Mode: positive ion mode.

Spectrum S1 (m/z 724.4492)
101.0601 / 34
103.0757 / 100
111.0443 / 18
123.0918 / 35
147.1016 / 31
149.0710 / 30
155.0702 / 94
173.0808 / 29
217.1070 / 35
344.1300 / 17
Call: Not annotated. It comes off at 301 s.

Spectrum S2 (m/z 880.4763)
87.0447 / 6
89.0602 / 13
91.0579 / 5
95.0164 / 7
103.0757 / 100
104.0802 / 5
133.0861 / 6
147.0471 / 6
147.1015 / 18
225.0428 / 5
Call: By mass alone: 89.0602 C4H9O2+, 87.0447 C4H7O2+. It comes off at 613 s.

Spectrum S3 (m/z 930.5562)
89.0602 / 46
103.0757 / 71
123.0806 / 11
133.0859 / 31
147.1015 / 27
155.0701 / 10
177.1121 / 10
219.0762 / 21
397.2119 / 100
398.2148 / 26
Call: By mass alone: 89.0602 C4H9O2+. Possible markers: 89.0602 (polyethylene glycol unit). It comes off at 360 s.

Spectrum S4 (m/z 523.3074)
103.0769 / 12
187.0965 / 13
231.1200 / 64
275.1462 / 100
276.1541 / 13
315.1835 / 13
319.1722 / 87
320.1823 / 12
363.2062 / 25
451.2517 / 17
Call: C23H48NaO11+; most likely C23H48O11 as [M+Na]+. No structure assigned. This ion alone may not settle the call. It comes off at 210 s.
Peaks: 103.0769: C5H11O2+ | 319.1722: C13H28NaO7+

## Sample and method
Organism: Homo sapiens
MS platform: Q Exactive
Study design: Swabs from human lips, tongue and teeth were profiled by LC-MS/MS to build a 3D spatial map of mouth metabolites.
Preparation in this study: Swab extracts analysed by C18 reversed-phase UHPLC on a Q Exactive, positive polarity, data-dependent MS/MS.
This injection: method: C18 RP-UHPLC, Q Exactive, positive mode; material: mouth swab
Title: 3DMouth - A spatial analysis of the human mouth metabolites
